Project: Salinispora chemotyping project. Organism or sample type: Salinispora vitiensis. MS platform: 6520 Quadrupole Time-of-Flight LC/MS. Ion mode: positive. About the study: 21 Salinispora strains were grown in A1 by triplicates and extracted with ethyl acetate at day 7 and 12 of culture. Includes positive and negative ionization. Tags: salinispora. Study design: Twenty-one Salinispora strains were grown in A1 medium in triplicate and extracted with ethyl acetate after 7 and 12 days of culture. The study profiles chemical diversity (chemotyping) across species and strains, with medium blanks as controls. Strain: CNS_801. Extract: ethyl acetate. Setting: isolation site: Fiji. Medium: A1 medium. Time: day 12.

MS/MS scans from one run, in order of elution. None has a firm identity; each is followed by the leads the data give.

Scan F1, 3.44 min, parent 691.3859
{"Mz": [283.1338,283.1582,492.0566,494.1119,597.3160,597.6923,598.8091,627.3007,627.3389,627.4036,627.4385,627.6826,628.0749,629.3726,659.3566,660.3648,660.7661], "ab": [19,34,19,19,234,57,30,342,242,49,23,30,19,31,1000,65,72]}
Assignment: Tentative composition C42H51N4O5+. Confidence 0.81.
Peaks: 659.3566 = C41H47N4O4+ (CH4O lost); 597.3160 = C36H43N3O5+•
Ranked candidates for C42H50N4O5 [M+H]+: 16% CCC12CC3CC4(CN5CCC67C(=C(C(=O)OC)CC8(CCOC48)C56)Nc4ccccc47)CN4c5ccccc5C5(CCN(CC(O)C1O)C25)C34; 9% CCc1c(CC)c2cc3nc(cc4[nH]c(cc5nc(cc1[nH]2)C(=O)C5(CC)CC)c(CC)c4CC)C1(CC)C3=CCC(C(=O)OC)=C1C(=O)OC; 6% CCc1c(CC)c2cc3nc(cc4[nH]c(cc5nc(cc1[nH]2)C(=O)C5(CC)CC)c(CC)c4CC)C1=CCC(C(=O)OC)=C(C(=O)OC)C13CC; 69% other

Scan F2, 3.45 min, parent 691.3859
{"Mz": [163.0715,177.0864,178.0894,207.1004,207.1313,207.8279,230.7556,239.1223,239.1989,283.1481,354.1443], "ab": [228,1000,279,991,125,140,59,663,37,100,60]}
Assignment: Tentative composition C42H51N4O5+. A better scan would help confirm this. Confidence 0.86.
Peaks: 354.1443 = C19H20N3O4+; 283.1481 = C22H19+; 207.1004 = C12H15O3+; 177.0864 = C6H13N2O4+; 163.0715 = C5H11N2O4+
Ranked candidates for C42H50N4O5 [M+H]+: 4% CCC12CC3CC4(CN5CCC67C(=C(C(=O)OC)CC8(CCOC48)C56)Nc4ccccc47)CN4c5ccccc5C5(CCN(CC(O)C1O)C25)C34; 3% CCc1c(CC)c2cc3nc(cc4[nH]c(cc5nc(cc1[nH]2)C(=O)C5(CC)CC)c(CC)c4CC)C1=CCC(C(=O)OC)=C(C(=O)OC)C13CC; 3% CCc1c(CC)c2cc3nc(cc4[nH]c(cc5nc(cc1[nH]2)C(=O)C5(CC)CC)c(CC)c4CC)C1(CC)C3=CCC(C(=O)OC)=C1C(=O)OC; 90% other

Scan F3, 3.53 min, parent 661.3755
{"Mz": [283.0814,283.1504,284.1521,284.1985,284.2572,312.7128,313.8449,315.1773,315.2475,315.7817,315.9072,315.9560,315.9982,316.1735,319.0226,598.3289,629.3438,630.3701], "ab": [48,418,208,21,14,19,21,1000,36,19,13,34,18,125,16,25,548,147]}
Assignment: Tentative composition C40H53O8+. A better scan would help confirm this. Confidence 0.76.
Peaks: 629.3438 = C39H49O7+ (CH4O lost); 315.1773 = C16H27O6+; 283.0814 = C13H15O7+

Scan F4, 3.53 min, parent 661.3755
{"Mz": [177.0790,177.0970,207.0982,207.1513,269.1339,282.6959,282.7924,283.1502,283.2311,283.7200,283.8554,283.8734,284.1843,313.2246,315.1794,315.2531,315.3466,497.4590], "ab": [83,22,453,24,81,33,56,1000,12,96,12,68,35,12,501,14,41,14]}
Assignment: Tentative composition C40H53O8+. A better scan would help confirm this.

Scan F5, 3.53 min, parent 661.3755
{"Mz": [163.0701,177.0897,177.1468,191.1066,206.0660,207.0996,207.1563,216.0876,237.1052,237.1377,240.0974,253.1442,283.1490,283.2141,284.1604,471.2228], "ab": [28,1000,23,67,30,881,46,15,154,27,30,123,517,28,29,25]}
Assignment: Tentative composition C40H53O8+. A better scan would help confirm this. Confidence 0.76.
Peaks: 283.1490 = C22H19+; 253.1442 = C14H21O4+; 191.1066 = C12H15O2+; 177.0897 = C11H13O2+

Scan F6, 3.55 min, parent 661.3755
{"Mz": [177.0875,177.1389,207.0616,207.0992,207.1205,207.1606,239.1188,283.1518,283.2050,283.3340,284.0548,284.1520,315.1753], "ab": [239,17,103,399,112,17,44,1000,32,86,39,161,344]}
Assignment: Tentative composition C40H53O8+. A better scan would help confirm this. Confidence 0.76.
Peaks: 315.1753 = C23H23O+; 283.3340 = C20H43+; 283.1518 = C15H23O5+

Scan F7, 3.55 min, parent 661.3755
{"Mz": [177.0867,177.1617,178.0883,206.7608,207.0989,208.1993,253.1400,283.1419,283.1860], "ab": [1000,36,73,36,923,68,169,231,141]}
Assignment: Tentative composition C40H53O8+. A better scan would help confirm this. Much of the strong signal is not assigned to this ion.

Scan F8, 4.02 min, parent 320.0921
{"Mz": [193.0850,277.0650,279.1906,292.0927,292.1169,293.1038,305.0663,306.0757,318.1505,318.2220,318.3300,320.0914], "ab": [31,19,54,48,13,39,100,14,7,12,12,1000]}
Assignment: Ion formula C19H14NO4+; adduct and structure open. A better scan would help confirm this.

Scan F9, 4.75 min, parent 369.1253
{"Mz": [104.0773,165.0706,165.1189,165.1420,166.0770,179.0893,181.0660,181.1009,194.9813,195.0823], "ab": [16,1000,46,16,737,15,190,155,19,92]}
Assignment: [M+H]+ of C21H21O4P, probably Tri-o-tolyl phosphate, Cc1ccccc1OP(=O)(Oc1ccccc1C)Oc1ccccc1C. Confidence 0.79.
Peaks: 181.1009 = C14H13+; 166.0770 = C13H10+•; 165.0706 = C13H9+
Ranked candidates for C21H21O4P [M+H]+: 79% Tri-o-tolyl phosphate, Cc1ccccc1OP(=O)(Oc1ccccc1C)Oc1ccccc1C; 9% Tris(4-methylphenyl) phosphate, Cc1ccc(OP(=O)(Oc2ccc(C)cc2)Oc2ccc(C)cc2)cc1; 4% Tri-m-Tolyl Phosphate, Cc1cccc(OP(=O)(Oc2cccc(C)c2)Oc2cccc(C)c2)c1; 8% other

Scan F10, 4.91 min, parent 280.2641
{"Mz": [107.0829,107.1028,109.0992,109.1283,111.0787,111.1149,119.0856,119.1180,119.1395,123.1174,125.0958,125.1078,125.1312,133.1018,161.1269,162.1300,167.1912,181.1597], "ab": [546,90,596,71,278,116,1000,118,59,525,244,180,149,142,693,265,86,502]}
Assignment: Ion formula C18H34NO+; adduct and structure open. Much of the strong signal is not assigned to this ion.

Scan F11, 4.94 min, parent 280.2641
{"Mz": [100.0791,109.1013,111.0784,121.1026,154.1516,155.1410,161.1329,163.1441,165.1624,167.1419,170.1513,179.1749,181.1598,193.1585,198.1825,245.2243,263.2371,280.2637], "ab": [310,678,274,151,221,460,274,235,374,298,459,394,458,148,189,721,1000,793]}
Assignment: Ion formula C18H34NO+; adduct and structure open.

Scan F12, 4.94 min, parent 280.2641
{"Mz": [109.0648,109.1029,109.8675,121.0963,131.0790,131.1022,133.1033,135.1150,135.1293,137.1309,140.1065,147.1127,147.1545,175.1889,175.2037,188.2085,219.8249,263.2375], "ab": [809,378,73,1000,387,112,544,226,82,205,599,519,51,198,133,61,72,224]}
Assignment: Ion formula C18H34NO+; adduct and structure open. Much of the strong signal is not assigned to this ion.

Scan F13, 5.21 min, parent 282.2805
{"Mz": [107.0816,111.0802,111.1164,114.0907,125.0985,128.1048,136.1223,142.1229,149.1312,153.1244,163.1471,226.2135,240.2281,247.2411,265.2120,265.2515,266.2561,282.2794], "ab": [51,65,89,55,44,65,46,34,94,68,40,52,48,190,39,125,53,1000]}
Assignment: Probably FA 18:1 amide, C18H35NO, as [M+H]+.

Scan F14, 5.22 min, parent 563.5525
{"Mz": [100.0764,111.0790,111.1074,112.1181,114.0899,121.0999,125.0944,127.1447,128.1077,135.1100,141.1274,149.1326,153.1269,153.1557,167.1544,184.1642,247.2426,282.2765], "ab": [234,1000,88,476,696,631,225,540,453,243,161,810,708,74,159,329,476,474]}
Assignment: Ion formula C36H71N2O2+; adduct and structure open. Another ion of the same compound would help confirm this. Confidence 0.97.
Peaks: 282.2765 = C18H36NO+; 247.2426 = C18H31+; 167.1544 = C10H19N2+; 153.1269 = C10H17O+; 149.1326 = C11H17+; 141.1274 = C9H17O+; 128.1077 = C7H14NO+; 121.0999 = C9H13+; 100.0764 = C5H10NO+

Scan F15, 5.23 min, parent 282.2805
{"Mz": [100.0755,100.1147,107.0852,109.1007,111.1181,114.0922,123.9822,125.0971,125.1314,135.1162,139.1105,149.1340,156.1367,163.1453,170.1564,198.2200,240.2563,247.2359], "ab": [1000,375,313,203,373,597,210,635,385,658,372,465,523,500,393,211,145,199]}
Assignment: A weak lead: FA 18:1 amide, C18H35NO, [M+H]+.

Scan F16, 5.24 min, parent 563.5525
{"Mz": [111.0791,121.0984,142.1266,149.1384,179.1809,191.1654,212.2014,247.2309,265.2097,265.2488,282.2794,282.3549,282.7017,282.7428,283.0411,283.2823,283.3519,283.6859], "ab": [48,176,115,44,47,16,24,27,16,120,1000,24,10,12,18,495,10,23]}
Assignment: Ion formula C36H71N2O2+; adduct and structure open. A better scan would help confirm this. Confidence 0.95.
Peaks: 282.2794 = C18H36NO+; 111.0791 = C7H11O+

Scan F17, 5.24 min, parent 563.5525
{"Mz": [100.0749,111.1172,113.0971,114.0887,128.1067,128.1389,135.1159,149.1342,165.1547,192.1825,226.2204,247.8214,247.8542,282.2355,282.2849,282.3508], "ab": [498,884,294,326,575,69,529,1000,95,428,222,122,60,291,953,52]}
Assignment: Ion formula C36H71N2O2+; adduct and structure open. A better scan would help confirm this.

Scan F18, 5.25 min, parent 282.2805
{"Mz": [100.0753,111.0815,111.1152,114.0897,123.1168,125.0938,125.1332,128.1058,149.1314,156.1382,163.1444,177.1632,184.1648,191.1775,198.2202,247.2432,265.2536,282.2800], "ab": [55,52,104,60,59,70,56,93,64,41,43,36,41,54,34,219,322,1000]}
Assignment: A weak lead: FA 18:1 amide, C18H35NO, [M+H]+. Confidence 0.57.
Peaks: 282.2800 = C18H36NO+ precursor; 265.2536 = C18H33O+ (NH3 lost); 247.2432 = C18H31+ (H2O + NH3 lost); 198.2202 = C13H28N+ (C5H8O lost); 156.1382 = C9H18NO+; 149.1314 = C11H17+; 128.1058 = C7H14NO+; 125.1332 = C9H17+; 123.1168 = C9H15+; 100.0753 = C5H10NO+

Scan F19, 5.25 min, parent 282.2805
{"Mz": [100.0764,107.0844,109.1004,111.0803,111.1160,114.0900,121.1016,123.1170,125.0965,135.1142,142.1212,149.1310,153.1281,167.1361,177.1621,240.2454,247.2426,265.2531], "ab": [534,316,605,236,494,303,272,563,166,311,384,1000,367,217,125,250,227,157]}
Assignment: C18H36NO+; most likely C18H35NO as [M+H]+. No structure assigned. Confidence 0.84.
Peaks: 265.2531 = C18H33O+ (NH3 lost); 247.2426 = C18H31+ (H2O + NH3 lost); 153.1281 = C10H17O+; 149.1310 = C11H17+; 142.1212 = C8H16NO+; 125.0965 = C8H13O+; 123.1170 = C9H15+; 121.1016 = C9H13+; 114.0900 = C6H12NO+; 111.1160 = C8H15+; 111.0803 = C7H11O+; 109.1004 = C8H13+; 107.0844 = C8H11+; 100.0764 = C5H10NO+

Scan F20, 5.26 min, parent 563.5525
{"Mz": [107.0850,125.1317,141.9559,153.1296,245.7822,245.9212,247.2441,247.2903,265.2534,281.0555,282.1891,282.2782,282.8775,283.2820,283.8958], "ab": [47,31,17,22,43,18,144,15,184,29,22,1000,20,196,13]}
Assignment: Ion formula C36H71N2O2+; adduct and structure open. A better scan would help confirm this. Confidence 0.95.
Peaks: 282.2782 = C18H36NO+; 265.2534 = C18H33O+; 107.0850 = C8H11+

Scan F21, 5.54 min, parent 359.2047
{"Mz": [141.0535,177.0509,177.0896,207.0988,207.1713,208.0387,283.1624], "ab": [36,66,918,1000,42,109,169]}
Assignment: Ion formula C14H27N6O5+; adduct and structure open. Class: Organonitrogen compounds. A better scan would help confirm this. Confidence 0.95.
Peaks: 283.1624 = C12H21N5O3+•; 207.1713 = C9H23N2O3+; 207.0988 = C10H13N3O2+•
Ranked candidates for C14H28N6O6 [M+H-H2O]+: 30% COCN(CO)c1nc(N(COC)COC)nc(N(COC)COC)n1; 70% other

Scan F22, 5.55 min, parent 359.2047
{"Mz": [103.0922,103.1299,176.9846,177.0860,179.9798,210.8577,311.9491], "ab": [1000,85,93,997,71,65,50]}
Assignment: Ion formula C14H27N6O5+; adduct and structure open. A better scan would help confirm this. Much of the strong signal is not assigned to this ion.

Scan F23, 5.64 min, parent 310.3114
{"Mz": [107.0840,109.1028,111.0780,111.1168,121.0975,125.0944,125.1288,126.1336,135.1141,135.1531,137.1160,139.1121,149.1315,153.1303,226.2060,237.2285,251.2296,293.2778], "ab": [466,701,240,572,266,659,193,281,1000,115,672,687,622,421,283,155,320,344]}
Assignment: Tentative composition C20H40NO+. Much of the strong signal is not assigned to this ion.

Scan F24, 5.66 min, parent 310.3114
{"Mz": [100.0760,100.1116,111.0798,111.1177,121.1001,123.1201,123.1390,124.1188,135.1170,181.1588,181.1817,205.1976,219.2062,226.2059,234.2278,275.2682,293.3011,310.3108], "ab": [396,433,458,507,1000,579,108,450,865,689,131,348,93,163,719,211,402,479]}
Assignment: A weak lead: FA 20:1 amide, C20H39NO, [M+H]+. Confidence 0.51.
Peaks: 310.3108 = C20H40NO+ precursor; 181.1588 = C12H21O+; 135.1170 = C10H15+; 121.1001 = C9H13+; 111.1177 = C8H15+; 111.0798 = C7H11O+; 100.1116 = C6H14N+; 100.0760 = C5H10NO+

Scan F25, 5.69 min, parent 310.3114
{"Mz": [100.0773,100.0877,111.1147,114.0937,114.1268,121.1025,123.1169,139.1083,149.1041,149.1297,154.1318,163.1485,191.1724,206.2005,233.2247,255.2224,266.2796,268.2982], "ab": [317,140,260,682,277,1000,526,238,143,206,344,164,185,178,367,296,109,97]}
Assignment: Tentative composition C20H40NO+. Much of the strong signal is not assigned to this ion.
